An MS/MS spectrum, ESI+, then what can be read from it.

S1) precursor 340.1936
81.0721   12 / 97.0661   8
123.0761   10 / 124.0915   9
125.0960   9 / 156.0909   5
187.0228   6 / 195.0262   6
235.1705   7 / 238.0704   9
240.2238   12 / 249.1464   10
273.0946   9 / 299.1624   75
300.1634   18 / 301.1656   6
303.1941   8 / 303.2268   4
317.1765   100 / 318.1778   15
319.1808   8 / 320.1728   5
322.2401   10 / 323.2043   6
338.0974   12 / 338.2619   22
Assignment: Tentative composition C16H31NNaO3S+. This ion alone may not settle the call. Some main peaks are unassigned, so the spectrum may be mixed. Retention 5.0 min.

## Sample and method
Species: Homo sapiens
MS platform: maXis
Preparation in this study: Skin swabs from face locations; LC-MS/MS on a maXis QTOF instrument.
Time: day 14, 24 hours after use
Material: facial skin swab
Treatment: Colgate facial cleanser
Dataset: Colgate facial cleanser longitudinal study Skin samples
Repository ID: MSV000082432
